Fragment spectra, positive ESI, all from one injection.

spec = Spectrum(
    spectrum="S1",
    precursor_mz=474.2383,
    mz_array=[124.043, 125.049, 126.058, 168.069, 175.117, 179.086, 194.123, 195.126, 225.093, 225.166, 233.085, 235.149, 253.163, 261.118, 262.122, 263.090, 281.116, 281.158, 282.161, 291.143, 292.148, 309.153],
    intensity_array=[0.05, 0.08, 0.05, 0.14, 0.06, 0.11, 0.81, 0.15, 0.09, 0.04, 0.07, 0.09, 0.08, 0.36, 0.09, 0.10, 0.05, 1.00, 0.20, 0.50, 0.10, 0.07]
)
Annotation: Unassigned. Retention time: 4.8 min.

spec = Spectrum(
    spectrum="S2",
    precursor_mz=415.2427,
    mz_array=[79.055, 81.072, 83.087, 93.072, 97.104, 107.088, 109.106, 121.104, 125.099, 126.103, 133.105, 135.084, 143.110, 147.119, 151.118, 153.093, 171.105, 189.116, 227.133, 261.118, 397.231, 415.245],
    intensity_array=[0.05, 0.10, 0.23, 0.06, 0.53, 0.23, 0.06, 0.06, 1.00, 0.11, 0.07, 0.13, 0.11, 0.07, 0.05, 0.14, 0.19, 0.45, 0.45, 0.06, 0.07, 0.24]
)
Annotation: Tentative composition C23H36NaO5+. Another ion of the same compound would help confirm this. Some main peaks are unassigned, so the spectrum may be mixed. Retention time: 4.9 min.

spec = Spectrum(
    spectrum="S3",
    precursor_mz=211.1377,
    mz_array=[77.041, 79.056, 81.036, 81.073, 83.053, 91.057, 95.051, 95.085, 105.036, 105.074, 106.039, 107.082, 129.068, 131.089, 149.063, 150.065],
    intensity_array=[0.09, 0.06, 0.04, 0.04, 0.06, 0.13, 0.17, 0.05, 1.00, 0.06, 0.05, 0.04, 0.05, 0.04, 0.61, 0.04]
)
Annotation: Unassigned. Retention time: 4.9 min.

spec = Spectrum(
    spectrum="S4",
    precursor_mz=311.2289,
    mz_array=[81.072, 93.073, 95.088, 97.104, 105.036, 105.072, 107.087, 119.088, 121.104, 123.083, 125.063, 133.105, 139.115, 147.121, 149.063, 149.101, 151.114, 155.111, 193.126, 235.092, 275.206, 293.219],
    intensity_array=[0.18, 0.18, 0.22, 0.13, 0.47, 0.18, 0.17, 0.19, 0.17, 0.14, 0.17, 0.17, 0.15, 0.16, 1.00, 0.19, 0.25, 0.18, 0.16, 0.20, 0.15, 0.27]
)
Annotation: Precursor loses H2O to 293.219, 2 H2O to 275.206. Low-mass fragments fit 107.087 C8H11+, 81.072 C6H9+. Retention time: 4.9 min.

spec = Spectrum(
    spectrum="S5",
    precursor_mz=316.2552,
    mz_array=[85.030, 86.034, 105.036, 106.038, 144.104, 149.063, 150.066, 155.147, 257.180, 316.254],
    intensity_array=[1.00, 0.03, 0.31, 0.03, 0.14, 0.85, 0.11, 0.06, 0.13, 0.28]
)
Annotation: Precursor loses C3H9N to 257.180. Low-mass fragments fit 85.030 C4H5O2+. Retention time: 5.0 min.

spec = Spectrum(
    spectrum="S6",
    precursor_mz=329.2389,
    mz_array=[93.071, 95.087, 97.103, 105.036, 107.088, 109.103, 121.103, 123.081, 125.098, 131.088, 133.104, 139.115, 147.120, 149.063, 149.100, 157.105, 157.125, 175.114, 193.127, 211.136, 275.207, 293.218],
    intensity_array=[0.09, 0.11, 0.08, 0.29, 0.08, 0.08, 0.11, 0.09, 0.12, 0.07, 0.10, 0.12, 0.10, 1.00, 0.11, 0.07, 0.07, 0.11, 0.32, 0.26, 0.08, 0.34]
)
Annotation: Precursor loses 2 H2O to 293.218. Low-mass fragments fit 125.098 C8H13O+, 121.103 C9H13+, 109.103 C8H13+, 95.087 C7H11+, 93.071 C7H9+. Retention time: 5.0 min.

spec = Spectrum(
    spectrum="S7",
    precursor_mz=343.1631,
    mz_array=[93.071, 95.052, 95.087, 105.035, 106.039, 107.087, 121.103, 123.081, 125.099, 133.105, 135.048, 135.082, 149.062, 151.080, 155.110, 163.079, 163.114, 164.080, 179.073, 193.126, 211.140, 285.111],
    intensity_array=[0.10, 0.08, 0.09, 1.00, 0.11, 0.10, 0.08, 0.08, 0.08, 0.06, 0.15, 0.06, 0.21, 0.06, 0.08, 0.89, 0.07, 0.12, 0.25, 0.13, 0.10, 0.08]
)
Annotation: Low-mass fragments fit 121.103 C9H13+, 107.087 C8H11+, 95.087 C7H11+, 93.071 C7H9+. Retention time: 5.0 min.

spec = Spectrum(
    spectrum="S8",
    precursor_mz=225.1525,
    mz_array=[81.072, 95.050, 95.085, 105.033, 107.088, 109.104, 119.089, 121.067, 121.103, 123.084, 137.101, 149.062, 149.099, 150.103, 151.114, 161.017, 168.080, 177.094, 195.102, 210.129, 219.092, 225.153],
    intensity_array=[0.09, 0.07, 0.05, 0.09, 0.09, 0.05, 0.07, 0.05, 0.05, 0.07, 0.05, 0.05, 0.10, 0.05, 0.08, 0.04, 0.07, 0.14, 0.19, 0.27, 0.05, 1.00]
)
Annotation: Low-mass fragments fit 151.114 C10H15O+, 121.103 C9H13+, 81.072 C6H9+. Retention time: 5.0 min.

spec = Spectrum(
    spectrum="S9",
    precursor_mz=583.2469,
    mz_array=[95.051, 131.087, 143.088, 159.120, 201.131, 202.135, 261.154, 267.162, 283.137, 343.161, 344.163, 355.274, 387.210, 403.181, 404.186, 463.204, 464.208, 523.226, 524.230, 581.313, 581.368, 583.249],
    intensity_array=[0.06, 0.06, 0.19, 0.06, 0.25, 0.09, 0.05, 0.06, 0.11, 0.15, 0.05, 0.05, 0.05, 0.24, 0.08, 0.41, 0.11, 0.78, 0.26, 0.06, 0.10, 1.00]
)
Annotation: Precursor loses C2H4O2 to 523.226, C6H12O6 to 403.181. Retention time: 5.0 min.

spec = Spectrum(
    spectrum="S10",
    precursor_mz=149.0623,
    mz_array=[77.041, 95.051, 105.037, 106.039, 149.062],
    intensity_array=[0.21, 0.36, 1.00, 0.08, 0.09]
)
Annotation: Ranked ion formulas (unconfirmed): C6H13O2S+, score 0.27. Retention time: 5.1 min.

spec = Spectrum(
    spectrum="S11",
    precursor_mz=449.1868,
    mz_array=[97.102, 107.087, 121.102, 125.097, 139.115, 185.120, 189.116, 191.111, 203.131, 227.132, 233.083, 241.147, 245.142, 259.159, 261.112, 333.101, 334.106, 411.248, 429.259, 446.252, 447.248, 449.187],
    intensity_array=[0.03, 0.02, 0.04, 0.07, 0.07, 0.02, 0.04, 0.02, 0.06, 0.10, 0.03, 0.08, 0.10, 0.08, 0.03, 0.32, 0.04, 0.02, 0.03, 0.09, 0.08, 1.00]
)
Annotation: Low-mass fragments fit 121.102 C9H13+, 107.087 C8H11+, 97.102 C7H13+. Retention time: 5.1 min.

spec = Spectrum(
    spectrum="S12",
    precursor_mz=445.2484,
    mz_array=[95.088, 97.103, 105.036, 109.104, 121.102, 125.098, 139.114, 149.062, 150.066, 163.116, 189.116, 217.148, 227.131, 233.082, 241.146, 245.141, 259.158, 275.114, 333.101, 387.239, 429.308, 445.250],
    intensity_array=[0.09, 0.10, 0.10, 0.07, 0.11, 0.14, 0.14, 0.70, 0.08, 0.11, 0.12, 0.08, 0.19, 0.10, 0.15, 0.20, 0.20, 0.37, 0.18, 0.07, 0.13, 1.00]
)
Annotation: Low-mass fragments fit 139.114 C9H15O+, 121.102 C9H13+, 97.103 C7H13+. Retention time: 5.1 min.

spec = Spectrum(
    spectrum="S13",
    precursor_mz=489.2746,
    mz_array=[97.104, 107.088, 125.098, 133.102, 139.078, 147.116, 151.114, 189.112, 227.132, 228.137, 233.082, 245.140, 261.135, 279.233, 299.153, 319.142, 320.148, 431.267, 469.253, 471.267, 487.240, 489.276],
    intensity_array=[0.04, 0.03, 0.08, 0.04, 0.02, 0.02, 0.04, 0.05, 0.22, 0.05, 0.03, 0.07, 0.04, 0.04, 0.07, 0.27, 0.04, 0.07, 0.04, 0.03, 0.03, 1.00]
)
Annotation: Precursor loses H2O to 471.267. Ranked ion formulas (unconfirmed): C30H37N2O4+, score 0.72. Top candidate: [M+H]+ of C30H36N2O4. If C30H37N2O4+: assigned ions: 471.267 C30H35N2O3+, 431.267 C28H35N2O2+, 319.142 C20H19N2O2+, 299.153 C21H19N2+, 279.233 C18H31O2+, 233.082 C13H13O4+, 189.112 C9H17O4+, 151.114 C10H15O+, 147.116 C11H15+, 133.102 C10H13+, 125.098 C8H13O+. Retention time: 5.1 min.

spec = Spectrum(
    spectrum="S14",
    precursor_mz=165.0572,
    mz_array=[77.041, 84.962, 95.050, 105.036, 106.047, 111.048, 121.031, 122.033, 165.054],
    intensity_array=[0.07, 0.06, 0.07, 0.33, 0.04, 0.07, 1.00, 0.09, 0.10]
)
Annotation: Precursor loses C2H4O2 to 105.036. Ranked ion formulas (unconfirmed): C6H13O3S+, score 0.53. Top candidate: [M+H]+ of C6H12O3S. If C6H13O3S+: fragments: 121.031 C4H9O2S+, 105.036 C4H9OS+, 95.050 C6H7O+, 77.041 C3H9S+. Retention time: 5.1 min.

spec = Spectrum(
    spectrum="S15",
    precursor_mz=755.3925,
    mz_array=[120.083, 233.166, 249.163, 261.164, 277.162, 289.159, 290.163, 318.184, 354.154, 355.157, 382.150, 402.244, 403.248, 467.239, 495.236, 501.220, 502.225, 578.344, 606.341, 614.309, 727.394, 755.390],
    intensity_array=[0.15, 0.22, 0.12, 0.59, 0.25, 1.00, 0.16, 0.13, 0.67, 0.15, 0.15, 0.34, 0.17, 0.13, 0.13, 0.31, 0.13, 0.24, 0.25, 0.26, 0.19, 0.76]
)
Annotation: Precursor loses CO to 727.394. Retention time: 5.2 min.

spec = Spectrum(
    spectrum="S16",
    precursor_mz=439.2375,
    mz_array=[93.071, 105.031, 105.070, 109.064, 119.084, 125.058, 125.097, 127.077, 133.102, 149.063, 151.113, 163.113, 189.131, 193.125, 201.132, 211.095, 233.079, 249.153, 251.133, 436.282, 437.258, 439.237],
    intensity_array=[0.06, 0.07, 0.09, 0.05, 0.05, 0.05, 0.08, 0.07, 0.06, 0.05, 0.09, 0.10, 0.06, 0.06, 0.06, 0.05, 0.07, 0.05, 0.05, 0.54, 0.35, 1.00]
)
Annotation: Low-mass fragments fit 127.077 C7H11O2+, 93.071 C7H9+. Retention time: 5.2 min.

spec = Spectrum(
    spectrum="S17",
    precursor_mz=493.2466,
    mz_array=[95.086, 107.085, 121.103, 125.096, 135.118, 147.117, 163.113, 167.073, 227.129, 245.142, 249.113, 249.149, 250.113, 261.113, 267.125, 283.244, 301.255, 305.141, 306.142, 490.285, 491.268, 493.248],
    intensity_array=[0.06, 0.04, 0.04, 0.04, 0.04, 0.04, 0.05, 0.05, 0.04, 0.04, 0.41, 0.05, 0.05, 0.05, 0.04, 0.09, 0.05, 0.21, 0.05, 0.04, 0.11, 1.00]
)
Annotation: Tentative composition C24H38NaO9+. A better scan would help confirm this. (p = 0.67). Retention time: 5.2 min.
Peak formulas, by exact mass: 95.086: C7H11+; 121.103: C9H13+; 135.118: C10H15+; 147.117: C11H15+; 163.113: C11H15O+; 227.129: C12H19O4+; 261.113: C15H17O4+; 267.125: C14H19O5+; 283.244: C21H31+; 301.255: C21H33O+ (C3H5NaO8 lost); 305.141: C17H21O5+ (C7H17NaO4 lost)

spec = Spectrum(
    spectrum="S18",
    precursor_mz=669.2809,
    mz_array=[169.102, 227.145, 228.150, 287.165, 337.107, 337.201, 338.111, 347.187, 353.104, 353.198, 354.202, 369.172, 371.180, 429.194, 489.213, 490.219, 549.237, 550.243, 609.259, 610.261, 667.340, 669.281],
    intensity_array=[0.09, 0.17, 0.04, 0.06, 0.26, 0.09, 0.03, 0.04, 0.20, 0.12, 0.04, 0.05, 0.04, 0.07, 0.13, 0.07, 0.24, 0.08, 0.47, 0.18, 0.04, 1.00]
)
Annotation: Tentative composition C30H46NaO15+. (p = 0.69). Retention time: 5.3 min.
Peak formulas, by exact mass: 169.102: C13H13+; 227.145: C16H19O+; 369.172: C15H29O10+; 371.180: C20H28NaO5+; 489.213: C24H34NaO9+ (C6H12O6 lost); 669.281: C30H46NaO15+ (precursor)

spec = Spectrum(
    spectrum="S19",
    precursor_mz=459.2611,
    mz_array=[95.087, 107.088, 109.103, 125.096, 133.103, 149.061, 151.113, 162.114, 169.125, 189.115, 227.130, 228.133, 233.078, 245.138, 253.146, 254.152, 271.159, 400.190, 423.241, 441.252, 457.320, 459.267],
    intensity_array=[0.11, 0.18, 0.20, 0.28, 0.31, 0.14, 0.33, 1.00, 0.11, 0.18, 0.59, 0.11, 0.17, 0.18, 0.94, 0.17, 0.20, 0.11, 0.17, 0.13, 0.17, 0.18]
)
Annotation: The ion is C23H39O9+. A better scan would help confirm this. (p = 0.94). Retention time: 5.3 min.
Peak formulas, by exact mass: 95.087: C7H11+; 109.103: C8H13+; 125.096: C8H13O+; 133.103: C10H13+; 149.061: C9H9O2+; 151.113: C10H15O+; 227.130: C12H19O4+; 245.138: C12H21O5+; 253.146: C14H21O4+; 423.241: C23H35O7+ (2 H2O lost); 441.252: C23H37O8+ (H2O lost)

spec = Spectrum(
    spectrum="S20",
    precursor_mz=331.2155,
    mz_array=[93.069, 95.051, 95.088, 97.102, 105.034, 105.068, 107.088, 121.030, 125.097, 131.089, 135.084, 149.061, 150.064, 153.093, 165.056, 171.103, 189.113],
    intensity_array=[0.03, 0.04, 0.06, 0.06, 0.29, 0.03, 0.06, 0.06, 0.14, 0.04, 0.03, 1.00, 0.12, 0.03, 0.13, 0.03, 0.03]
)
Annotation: Low-mass fragments fit 97.102 C7H13+. Ranked ion formulas (unconfirmed): C17H31O6+, score 0.10. Retention time: 5.3 min.

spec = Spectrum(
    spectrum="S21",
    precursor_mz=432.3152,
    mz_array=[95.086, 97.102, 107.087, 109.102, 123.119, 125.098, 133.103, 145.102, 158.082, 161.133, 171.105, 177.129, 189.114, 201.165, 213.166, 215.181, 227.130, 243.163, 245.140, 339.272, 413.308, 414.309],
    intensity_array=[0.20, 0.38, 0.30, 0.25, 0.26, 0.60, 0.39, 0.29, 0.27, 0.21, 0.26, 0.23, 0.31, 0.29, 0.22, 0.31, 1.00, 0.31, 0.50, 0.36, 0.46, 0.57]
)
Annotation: Tentatively Glycoursodeoxycholic acid, CC(CCC(=O)NCC(=O)O)C1CCC2C3C(O)CC4CC(O)CCC4(C)C3CCC12C or a related isomer (C26H43NO5, [M+H-H2O]+). Likely class: Steroids and steroid derivatives. (p = 0.68). Retention time: 5.3 min.
Peak formulas, by exact mass: 95.086: C7H11+; 97.102: C7H13+; 107.087: C8H11+; 109.102: C8H13+; 123.119: C9H15+; 125.098: C8H13O+; 133.103: C10H13+; 145.102: C11H13+; 158.082: C7H12NO3+; 161.133: C12H17+; 177.129: C12H17O+; 189.114: C9H17O4+; 201.165: C15H21+; 213.166: C16H21+; 215.181: C16H23+; 227.130: C12H19O4+; 339.272: C24H35O+ (C2H7NO3 lost)

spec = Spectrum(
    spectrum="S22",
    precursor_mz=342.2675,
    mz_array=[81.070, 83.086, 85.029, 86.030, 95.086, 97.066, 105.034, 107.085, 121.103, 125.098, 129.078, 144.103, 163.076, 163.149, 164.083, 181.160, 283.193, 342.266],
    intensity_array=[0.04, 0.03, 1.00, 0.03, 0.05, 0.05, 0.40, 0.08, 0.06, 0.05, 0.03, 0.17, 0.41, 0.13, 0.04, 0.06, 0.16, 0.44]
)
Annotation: Tentatively the lipid CAR 12:1 (C19H36NO4, [M]+). (p = 0.62). Retention time: 5.3 min.
Peak formulas, by exact mass: 81.070: C6H9+; 85.029: C4H5O2+; 95.086: C7H11+; 97.066: C6H9O+; 105.034: C7H5O+; 107.085: C8H11+; 121.103: C9H13+; 125.098: C8H13O+; 144.103: C7H14NO2+ (C12H22O2 lost); 163.076: C10H11O2+ (C9H25NO2 lost); 163.149: C12H19+ (C7H17NO4 lost); 181.160: C12H21O+ (C7H15NO3 lost); 283.193: C16H27O4+ (C3H9N lost); 342.266: C19H36NO4+ (precursor)

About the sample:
Organism or sample type: Homo sapiens
Mass spectrometer: maXis
Preparation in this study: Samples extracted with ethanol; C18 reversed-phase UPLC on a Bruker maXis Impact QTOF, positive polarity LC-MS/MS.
Material: feces
Method: C18 RP-UPLC maXis Impact positive mode
Clinical group: healthy late preterm infant
Tags: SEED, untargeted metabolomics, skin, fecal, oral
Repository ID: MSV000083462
